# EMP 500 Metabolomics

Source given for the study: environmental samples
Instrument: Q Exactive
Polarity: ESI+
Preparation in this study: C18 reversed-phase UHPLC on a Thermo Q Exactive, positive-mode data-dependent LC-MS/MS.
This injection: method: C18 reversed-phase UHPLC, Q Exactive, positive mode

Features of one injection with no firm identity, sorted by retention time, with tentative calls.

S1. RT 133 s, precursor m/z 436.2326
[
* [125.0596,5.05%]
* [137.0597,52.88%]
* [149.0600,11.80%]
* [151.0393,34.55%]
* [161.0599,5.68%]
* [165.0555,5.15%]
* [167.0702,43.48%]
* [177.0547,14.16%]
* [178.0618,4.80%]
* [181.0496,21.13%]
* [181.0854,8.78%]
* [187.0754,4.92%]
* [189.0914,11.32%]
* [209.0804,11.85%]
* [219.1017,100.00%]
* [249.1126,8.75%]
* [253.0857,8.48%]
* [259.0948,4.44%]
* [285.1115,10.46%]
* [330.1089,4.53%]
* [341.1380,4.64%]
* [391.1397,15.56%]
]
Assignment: Peaks explained: 219.1017 C13H15O3+, 137.0597 C8H9O2+. Ion formula probably C23H34NO7+. Estimated probability 0.57.

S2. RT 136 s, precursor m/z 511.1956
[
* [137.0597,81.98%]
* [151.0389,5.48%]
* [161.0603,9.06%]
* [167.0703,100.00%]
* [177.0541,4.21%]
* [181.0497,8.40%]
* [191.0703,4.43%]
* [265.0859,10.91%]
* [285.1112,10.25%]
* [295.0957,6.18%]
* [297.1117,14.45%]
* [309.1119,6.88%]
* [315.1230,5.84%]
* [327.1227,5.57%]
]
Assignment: Fragments: 297.1117 C18H17O4+, 167.0703 C9H11O3+, 137.0597 C8H9O2+. Ion C28H31O9+, likely [M+H]+ of C28H30O9; structure open. Estimated probability 0.71.

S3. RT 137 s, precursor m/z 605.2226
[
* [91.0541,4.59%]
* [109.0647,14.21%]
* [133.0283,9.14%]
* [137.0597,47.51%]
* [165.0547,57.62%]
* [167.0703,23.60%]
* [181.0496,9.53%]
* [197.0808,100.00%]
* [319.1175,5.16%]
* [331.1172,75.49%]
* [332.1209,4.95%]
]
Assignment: Fragment formulas: 331.1172 C18H19O6+, 197.0808 C10H13O4+. Ion C30H37O13+, likely [M+H]+ of C30H36O13; structure open. Estimated probability 0.88.

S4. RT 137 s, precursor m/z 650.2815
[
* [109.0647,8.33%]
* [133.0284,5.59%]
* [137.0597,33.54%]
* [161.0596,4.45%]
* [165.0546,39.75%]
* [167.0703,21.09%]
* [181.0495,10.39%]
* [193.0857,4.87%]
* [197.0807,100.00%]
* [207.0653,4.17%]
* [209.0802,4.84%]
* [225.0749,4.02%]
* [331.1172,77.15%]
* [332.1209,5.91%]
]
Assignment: Candidate ion formulas, none certain: C32H44NO13+, score 0.21.

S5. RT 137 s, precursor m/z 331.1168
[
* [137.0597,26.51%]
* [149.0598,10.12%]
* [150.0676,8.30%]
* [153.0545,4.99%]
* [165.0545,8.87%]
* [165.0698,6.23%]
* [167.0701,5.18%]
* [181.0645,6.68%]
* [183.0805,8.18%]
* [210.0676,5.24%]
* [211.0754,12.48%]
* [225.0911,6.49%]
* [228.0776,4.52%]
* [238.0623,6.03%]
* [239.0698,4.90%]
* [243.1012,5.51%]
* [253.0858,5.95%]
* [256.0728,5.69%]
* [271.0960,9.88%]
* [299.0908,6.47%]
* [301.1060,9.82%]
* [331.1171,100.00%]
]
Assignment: Precursor loses CH2O to 301.1060, CH4O to 299.0908, C2H4O2 to 271.0960. Ion formula probably C18H19O6+. A better scan would help confirm this. Estimated probability 0.85.

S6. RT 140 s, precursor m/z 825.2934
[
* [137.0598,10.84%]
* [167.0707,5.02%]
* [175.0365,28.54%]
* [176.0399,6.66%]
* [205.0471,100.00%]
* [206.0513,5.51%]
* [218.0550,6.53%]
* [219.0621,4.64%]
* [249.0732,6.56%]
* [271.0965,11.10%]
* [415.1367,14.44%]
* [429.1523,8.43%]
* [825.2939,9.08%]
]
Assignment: Fragment formulas: 205.0471 C9H10NaO4+, 175.0365 C8H8NaO3+. Ion formula probably C40H50NaO17+. Estimated probability 0.51.

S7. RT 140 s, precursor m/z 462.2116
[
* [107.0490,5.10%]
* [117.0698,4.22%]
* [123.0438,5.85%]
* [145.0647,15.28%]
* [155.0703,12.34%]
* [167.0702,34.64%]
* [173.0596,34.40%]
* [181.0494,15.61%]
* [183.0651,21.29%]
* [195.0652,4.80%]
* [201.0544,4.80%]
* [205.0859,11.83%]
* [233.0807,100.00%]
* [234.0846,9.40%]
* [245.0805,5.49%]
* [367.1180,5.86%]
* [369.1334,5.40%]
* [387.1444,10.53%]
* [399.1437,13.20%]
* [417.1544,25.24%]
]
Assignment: Precursor loses C2H7N to 417.1544. Peaks explained: 417.1544 C22H25O8+, 233.0807 C13H13O4+, 183.0651 C9H11O4+, 181.0494 C9H9O4+, 173.0596 C11H9O2+, 167.0702 C9H11O3+. Ion formula probably C24H32NO8+. Estimated probability 0.88.

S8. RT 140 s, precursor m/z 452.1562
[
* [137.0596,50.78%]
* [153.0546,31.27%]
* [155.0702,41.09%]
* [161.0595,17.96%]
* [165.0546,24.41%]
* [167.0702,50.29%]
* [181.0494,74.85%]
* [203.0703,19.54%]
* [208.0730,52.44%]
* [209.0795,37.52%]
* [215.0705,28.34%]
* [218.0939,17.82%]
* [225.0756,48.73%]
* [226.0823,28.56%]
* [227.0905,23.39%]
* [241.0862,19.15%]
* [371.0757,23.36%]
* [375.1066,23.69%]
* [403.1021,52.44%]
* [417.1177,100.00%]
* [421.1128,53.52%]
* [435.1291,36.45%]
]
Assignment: Precursor loses NH3 to 435.1291, CH5N to 421.1128, H2O + NH3 to 417.1177. Candidate ion formulas, none certain: C21H26NO10+, score 0.54. The first would be C21H22O10 as [M+NH4]+. Assuming C21H26NO10+: fragments: 421.1128 C20H21O10+, 417.1177 C21H21O9+, 181.0494 C9H9O4+.

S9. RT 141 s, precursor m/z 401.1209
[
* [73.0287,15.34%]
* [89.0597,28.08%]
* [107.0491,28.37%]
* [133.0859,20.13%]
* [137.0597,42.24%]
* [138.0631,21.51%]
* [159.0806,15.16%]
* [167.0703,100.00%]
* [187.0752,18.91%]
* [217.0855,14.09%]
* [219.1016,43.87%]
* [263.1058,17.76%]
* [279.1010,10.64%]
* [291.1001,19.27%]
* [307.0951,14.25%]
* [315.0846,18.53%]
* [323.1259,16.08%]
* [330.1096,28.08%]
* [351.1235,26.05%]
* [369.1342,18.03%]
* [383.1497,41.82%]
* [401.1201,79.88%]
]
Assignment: Reads as metal adduct ion. Estimated probability 0.50.

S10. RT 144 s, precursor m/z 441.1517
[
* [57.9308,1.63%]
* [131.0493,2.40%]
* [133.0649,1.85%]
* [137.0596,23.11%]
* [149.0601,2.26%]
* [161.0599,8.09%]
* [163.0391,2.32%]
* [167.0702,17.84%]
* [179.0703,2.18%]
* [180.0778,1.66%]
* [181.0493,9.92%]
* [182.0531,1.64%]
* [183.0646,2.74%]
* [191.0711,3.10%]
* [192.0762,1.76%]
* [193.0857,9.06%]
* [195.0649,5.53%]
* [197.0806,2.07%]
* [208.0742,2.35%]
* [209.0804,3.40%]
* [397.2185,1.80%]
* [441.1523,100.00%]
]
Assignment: Candidate ion formulas, none certain: C24H25O8+, score 0.31; C22H26NaO8+, score 0.21.

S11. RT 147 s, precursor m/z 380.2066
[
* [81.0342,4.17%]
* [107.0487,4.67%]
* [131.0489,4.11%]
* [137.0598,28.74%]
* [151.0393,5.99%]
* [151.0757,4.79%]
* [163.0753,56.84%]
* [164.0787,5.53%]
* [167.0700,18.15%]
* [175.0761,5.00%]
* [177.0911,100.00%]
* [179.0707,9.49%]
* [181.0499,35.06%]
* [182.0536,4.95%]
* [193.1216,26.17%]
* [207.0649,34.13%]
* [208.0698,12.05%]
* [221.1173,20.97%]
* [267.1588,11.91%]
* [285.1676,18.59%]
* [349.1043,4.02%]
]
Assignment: Fragment formulas: 207.0649 C11H11O4+, 193.1216 C12H17O2+, 181.0499 C9H9O4+, 177.0911 C11H13O2+, 163.0753 C10H11O2+, 137.0598 C8H9O2+. Ion formula probably C20H30NO6+. Estimated probability 0.89.

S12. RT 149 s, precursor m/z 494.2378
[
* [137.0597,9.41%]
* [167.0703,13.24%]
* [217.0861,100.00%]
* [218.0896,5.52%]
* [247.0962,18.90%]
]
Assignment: Ion formula probably C25H36NO9+. Estimated probability 0.57.

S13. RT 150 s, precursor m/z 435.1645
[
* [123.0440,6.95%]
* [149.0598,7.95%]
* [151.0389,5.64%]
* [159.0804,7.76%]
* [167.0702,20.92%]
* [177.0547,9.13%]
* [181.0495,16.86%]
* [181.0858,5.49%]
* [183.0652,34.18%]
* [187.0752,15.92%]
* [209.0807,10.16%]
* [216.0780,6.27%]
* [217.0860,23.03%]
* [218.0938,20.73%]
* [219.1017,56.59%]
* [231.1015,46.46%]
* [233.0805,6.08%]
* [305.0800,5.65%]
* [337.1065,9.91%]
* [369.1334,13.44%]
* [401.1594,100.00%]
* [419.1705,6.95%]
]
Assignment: Fragment formulas: 231.1015 C14H15O3+, 219.1017 C13H15O3+. Ion formula probably C22H27O9+. Estimated probability 0.59.

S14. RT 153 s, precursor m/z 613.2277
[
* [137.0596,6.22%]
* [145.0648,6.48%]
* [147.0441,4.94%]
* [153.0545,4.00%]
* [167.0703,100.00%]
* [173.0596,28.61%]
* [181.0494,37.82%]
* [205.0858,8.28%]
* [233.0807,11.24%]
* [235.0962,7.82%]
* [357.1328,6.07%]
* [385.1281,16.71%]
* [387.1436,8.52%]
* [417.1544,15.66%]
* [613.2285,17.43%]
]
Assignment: Assigned ions: 181.0494 C9H9O4+, 173.0596 C11H9O2+, 167.0703 C9H11O3+. Ion formula probably C32H37O12+. Likely class: Furanoid lignans. Estimated probability 0.82.

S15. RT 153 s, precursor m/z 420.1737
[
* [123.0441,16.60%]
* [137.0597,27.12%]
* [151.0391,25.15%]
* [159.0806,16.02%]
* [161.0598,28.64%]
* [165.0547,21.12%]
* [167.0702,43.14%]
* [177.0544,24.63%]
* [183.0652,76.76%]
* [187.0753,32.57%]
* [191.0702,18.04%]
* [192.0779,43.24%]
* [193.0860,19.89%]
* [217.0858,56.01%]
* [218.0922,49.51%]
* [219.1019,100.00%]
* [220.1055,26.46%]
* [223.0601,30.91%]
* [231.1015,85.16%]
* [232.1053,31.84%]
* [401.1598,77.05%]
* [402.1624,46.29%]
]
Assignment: Precursor loses H2O to 402.1624. Candidate ion formulas, none certain: C20H26N3O7+, score 0.09.

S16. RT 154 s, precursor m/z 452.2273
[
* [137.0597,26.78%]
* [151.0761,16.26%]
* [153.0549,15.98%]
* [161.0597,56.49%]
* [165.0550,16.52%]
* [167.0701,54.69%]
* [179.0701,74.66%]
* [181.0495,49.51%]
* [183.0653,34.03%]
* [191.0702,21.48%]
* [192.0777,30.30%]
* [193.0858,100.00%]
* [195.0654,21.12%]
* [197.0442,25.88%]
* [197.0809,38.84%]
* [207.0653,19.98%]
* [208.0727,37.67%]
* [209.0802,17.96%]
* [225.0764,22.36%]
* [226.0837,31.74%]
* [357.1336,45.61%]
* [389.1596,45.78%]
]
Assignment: Ion formula probably C23H34NO8+. Estimated probability 0.61.
Structure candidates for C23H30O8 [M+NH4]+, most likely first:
  0.14 Myristicanol A, COc1cc(C(O)C(C)Oc2c(OC)cc(C=CCO)cc2OC)cc(OC)c1OC
  0.86 something else

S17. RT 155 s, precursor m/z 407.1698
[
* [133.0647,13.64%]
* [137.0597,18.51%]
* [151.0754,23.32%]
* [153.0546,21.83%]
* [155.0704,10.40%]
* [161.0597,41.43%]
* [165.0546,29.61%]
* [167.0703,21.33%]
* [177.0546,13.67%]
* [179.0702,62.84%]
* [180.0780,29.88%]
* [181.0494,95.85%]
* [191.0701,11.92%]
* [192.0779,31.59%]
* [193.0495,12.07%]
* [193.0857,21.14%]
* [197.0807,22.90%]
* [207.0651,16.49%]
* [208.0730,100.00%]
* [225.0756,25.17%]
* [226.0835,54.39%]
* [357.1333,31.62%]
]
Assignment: Fragments: 357.1333 C20H21O6+, 225.0756 C11H13O5+, 181.0494 C9H9O4+, 179.0702 C10H11O3+, 165.0546 C9H9O3+, 161.0597 C10H9O2+. Ion C21H27O8+, likely [M+H]+ of C21H26O8; structure open. Estimated probability 0.79.
Structure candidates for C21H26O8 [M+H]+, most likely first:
  0.06 COc1cc(C(O)C(CO)Oc2c(OC)cc(C=CCO)cc2OC)ccc1O
  0.05 COc1cc(C2Oc3cc(CCCO)cc(OC)c3OC2CO)cc(OC)c1O (in silico)
  0.89 something else

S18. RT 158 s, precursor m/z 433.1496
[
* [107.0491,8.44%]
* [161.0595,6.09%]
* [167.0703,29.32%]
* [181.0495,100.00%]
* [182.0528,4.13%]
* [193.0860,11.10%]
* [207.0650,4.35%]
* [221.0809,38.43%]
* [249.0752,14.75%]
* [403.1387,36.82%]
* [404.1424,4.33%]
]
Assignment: Precursor loses CH2O to 403.1387. Peaks explained: 403.1387 C21H23O8+, 249.0752 C13H13O5+, 221.0809 C12H13O4+, 193.0860 C11H13O3+, 181.0495 C9H9O4+, 167.0703 C9H11O3+. Ion C22H25O9+, likely [M+H]+ of C22H24O9; structure open. Estimated probability 0.85.
Structure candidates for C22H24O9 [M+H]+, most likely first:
  0.18 C=C(C(=O)c1cc(OC)c(O)c(OC)c1)C(CO)C(=O)c1cc(OC)c(O)c(OC)c1
  0.09 COc1cc(C2OC(=O)C3C(c4cc(OC)c(O)c(OC)c4)OCC23)cc(OC)c1O (in silico)
  0.73 something else

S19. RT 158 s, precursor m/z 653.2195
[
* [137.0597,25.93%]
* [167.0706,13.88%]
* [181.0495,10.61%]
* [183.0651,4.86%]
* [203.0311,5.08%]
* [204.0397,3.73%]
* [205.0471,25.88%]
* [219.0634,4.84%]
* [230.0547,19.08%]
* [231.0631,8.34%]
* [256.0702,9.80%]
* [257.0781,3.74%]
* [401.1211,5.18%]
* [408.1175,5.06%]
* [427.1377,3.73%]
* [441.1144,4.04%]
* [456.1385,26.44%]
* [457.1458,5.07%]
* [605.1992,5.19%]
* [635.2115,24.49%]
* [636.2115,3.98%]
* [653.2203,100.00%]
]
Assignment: Precursor loses H2O to 635.2115. Peaks explained: 635.2115 C32H36NaO12+, 205.0471 C9H10NaO4+, 167.0706 C9H11O3+, 137.0597 C8H9O2+. Ion formula probably C32H38NaO13+. Likely class: Furanoid lignans. Estimated probability 0.83.

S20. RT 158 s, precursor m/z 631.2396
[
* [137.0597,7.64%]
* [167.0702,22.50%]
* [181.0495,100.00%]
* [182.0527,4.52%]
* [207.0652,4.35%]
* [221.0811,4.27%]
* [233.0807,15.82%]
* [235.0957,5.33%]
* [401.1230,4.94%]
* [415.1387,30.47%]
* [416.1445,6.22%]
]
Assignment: [M+H]+ of C32H38O13; a weak lead is COc1cc(C(O)C(CO)Oc2c(OC)cc(C3OCC(C(=O)c4cc(OC)c(O)c(OC)c4)C3CO)cc2OC)ccc1O or something close to it. Likely class: Furanoid lignans. Estimated probability 0.50.
Structure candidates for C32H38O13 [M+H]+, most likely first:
  0.25 COc1cc(C(O)C(CO)Oc2c(OC)cc(C3OCC(C(=O)c4cc(OC)c(O)c(OC)c4)C3CO)cc2OC)ccc1O
  0.75 something else

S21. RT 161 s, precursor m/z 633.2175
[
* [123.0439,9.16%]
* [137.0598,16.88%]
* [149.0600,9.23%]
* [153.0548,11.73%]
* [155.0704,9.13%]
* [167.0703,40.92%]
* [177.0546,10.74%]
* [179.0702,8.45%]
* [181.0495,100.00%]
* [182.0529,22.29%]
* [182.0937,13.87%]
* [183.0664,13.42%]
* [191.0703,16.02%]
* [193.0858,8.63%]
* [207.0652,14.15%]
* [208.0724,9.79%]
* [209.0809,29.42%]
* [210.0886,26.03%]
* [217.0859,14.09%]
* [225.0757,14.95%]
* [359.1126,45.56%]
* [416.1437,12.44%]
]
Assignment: Ion formula probably C31H37O14+. Estimated probability 0.51.

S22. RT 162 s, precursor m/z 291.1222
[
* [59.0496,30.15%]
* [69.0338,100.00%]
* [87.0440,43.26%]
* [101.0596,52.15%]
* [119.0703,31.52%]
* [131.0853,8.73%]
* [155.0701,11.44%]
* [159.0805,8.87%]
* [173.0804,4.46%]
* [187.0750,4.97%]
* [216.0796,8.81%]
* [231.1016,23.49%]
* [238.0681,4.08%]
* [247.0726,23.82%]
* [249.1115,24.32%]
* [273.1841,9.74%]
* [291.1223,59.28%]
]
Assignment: Precursor loses C2H2O to 249.1115, C2H4O2 to 231.1016. Fragments: 249.1115 C14H17O4+, 119.0703 C5H11O3+, 101.0596 C5H9O2+, 87.0440 C4H7O2+, 69.0338 C4H5O+, 59.0496 C3H7O+. Ion formula probably C16H19O5+. Estimated probability 0.82.
